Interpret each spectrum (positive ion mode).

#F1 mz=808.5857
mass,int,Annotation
86.095,92,C5H12N+
135.119,61,
146.982,991,C2H5NaO4P+
148.994,49,
184.071,166,
265.252,54,
310.176,40,
365.111,40,
467.206,65,
467.255,99,C23H41NaO6P+
471.327,37,
526.334,53,
527.156,58,
603.535,128,
604.538,121,
625.521,541,C41H69O4+
626.526,184,
627.522,65,
749.509,631,C41H75NaO8P+
750.518,436,
751.523,69,
808.583,1000,C44H84NNaO8P+ precursor
-> Composition C44H84NNaO8P+; not identified further. Likely class: Glycerophospholipids. RT 12.9 min.

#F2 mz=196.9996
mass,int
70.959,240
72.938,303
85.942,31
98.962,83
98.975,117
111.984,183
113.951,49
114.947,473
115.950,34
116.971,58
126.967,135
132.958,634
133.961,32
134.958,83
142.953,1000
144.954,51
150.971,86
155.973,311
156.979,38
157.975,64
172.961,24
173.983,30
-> Likely inorganic or metal-containing ion. RT 13.8 min.

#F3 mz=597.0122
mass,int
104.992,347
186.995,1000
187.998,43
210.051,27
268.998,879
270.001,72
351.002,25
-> Likely salt cluster ion: C14H21O14Na8+. RT 12.7 min.

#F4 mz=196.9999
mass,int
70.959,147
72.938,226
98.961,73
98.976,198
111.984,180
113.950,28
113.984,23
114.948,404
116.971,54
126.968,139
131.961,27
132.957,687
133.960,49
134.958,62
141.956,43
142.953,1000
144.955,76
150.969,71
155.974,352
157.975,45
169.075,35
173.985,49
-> Likely inorganic or metal-containing ion. RT 13.7 min.

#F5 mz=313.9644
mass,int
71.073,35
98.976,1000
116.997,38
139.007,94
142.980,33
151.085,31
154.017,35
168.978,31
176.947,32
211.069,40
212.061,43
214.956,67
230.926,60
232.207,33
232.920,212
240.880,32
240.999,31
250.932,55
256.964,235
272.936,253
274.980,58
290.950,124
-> Likely inorganic or metal-containing ion. RT 13.8 min.

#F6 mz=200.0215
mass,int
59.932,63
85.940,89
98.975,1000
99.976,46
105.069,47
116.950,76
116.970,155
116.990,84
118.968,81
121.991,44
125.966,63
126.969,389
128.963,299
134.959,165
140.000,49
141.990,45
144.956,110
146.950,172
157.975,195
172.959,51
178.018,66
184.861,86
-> Likely inorganic or metal-containing ion. RT 13.3 min.

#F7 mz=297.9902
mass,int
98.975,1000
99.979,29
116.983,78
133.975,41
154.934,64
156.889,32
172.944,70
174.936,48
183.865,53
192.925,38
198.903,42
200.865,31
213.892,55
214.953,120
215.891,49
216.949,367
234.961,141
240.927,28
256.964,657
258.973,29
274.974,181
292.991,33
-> Likely inorganic or metal-containing ion. RT 13.7 min.

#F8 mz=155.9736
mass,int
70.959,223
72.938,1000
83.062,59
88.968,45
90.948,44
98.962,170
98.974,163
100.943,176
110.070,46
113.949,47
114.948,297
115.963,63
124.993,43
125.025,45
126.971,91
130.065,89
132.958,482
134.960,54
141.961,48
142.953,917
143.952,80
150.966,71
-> Likely inorganic or metal-containing ion. RT 13.7 min.

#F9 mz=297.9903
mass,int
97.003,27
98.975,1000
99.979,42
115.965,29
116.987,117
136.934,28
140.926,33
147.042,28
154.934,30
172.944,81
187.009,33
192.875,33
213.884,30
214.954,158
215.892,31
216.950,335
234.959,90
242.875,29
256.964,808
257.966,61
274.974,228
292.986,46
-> Likely inorganic or metal-containing ion. RT 13.7 min.

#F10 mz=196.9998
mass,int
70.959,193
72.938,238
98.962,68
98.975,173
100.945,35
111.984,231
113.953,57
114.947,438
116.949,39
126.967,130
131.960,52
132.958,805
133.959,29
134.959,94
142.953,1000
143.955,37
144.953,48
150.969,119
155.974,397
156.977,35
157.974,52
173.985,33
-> Likely inorganic or metal-containing ion. RT 13.7 min.

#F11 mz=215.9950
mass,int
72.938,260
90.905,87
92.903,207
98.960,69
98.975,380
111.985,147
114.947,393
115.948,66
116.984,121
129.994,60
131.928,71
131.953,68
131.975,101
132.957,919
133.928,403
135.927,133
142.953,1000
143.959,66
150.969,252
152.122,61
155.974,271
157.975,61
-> Likely inorganic or metal-containing ion. RT 13.7 min.

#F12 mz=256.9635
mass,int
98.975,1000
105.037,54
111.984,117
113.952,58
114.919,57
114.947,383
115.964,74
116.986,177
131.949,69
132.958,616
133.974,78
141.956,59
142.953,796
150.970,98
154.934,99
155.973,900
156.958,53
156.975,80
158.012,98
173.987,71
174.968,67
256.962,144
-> Likely inorganic or metal-containing ion. RT 13.7 min.

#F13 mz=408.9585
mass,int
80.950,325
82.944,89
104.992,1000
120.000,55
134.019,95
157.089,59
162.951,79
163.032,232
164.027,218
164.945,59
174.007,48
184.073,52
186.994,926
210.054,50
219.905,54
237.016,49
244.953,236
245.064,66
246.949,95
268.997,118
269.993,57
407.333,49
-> Likely salt cluster ion: C8H12O8ClNa6+. RT 12.8 min.

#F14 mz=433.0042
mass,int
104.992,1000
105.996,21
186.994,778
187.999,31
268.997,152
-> Likely salt cluster ion: C10H15O10Na6+. RT 12.7 min.

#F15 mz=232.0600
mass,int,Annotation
144.993,421,C3H6NaO3S+
145.992,37,
174.131,30,
232.060,1000,C7H15NNaO4S+ precursor
-> Likely 3[N-Morpholino]propane sulfonic acid, O=S(=O)(O)CCCN1CCOCC1 (C7H15NO4S, [M+Na]+). A better scan would help confirm this. RT 12.6 min.
Possible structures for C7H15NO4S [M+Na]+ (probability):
- 3[N-Morpholino]propane sulfonic acid, O=S(=O)(O)CCCN1CCOCC1 0.87
- other 0.13

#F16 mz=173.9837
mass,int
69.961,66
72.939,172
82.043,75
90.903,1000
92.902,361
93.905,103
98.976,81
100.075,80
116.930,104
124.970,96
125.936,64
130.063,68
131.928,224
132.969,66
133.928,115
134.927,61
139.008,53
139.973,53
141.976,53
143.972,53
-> Likely inorganic or metal-containing ion. RT 13.7 min.

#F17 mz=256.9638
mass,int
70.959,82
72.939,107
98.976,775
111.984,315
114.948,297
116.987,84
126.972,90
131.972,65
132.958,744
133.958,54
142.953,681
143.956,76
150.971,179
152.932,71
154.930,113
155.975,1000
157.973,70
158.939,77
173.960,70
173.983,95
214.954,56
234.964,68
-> Likely inorganic or metal-containing ion. RT 13.7 min.

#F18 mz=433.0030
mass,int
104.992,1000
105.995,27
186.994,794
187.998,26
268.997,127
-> Likely salt cluster ion: C10H15O10Na6+. RT 12.7 min.

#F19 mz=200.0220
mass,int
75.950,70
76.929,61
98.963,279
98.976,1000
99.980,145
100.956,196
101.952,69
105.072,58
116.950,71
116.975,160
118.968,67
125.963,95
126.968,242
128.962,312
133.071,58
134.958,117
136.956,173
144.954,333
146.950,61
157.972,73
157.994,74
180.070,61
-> Likely inorganic or metal-containing ion. RT 13.3 min.

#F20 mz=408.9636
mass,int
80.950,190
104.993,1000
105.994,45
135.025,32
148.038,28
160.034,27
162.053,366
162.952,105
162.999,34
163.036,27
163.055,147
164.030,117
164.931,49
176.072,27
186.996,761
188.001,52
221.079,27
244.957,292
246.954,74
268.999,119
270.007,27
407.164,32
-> Likely salt cluster ion: C8H12O8ClNa6+. A better scan would help confirm this. RT 12.8 min.

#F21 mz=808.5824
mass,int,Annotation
86.098,74,
87.098,20,
146.981,818,C2H5NaO4P+
147.981,23,
150.979,23,
165.165,30,
467.253,74,C23H41NaO6P+
468.255,31,
497.037,23,
504.348,38,
603.536,240,
604.537,111,
605.532,20,
606.542,24,
625.517,558,
626.518,190,
627.519,46,
675.610,24,
749.508,596,C41H75NaO8P+
750.511,265,
751.502,33,
808.581,1000,C44H84NNaO8P+ precursor
-> Composition C44H84NNaO8P+; not identified further. Likely class: Glycerophospholipids. RT 12.9 min.

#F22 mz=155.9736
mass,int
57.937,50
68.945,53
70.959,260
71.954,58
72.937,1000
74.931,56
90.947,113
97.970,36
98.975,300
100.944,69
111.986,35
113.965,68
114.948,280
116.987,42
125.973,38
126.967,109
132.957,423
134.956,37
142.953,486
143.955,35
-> Likely inorganic or metal-containing ion. RT 13.8 min.

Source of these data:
Mass spectrometer: impact
This injection: time: 72 h; run type: medium control; medium: SCFM2 artificial sputum medium; setting: static 24-well plate, 37 C
Study: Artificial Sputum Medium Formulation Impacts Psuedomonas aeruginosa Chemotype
